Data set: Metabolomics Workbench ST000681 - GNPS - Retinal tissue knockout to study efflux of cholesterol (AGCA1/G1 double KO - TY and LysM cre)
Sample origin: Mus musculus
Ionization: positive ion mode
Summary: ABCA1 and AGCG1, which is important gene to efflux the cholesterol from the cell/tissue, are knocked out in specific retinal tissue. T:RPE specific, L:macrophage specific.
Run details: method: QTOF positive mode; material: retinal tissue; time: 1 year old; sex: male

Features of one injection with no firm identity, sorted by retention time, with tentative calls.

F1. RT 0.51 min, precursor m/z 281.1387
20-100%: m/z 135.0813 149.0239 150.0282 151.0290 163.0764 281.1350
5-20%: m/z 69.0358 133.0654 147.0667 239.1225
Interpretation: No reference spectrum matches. No formula scored well. Losses from the precursor: C6H10O4 to 135.0813.

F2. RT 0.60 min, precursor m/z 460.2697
20-100%: m/z 119.0867 [C9H11+] 415.2097 [C24H31O6+ (C2H7N lost)] 460.2671 [precursor]
5-20%: m/z 135.0816 [C9H11O+] 281.1367 418.2165 443.2034
Interpretation: Tentative composition C26H38NO6+.

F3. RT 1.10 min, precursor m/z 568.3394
20-100%: m/z 184.0734 [C5H15NO4P+] 568.3386 [precursor]
5-20%: m/z 415.2109 473.2654 [C24H42O7P+ (C6H9N lost)]
0-5%: m/z 473.3451 550.3289 [C30H49NO6P+ (H2O lost)]
Interpretation: Probably LPC 22:6, C30H50NO7P, as [M+H]+.

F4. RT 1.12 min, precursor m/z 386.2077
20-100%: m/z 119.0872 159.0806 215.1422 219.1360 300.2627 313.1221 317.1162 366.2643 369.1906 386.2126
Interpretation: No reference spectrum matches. No formula scored well.

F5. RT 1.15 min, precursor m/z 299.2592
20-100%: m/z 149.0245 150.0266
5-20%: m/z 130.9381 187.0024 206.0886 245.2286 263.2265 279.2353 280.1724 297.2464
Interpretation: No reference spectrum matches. No formula scored well. Losses from the precursor: 3 H2O to 245.2286.

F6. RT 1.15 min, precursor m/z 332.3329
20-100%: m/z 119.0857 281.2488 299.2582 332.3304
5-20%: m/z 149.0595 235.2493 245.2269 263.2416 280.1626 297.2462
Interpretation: Tentative composition C23H42N+. This scan alone may not settle the call. Some main peaks are unassigned, so the spectrum may be mixed.

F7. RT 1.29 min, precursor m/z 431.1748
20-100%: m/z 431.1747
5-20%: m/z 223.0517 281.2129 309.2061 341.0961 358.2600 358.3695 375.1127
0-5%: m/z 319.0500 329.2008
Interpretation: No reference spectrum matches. Formula candidates: C21H27N4O4S+ (score 0.12, explains 78%). Losses from the precursor: C4H8 to 375.1127.

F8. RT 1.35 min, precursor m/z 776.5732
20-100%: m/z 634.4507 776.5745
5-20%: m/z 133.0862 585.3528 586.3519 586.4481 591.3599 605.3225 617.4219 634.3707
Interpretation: Tentative composition C38H82NO14+. This spectrum alone may not be enough to confirm it.
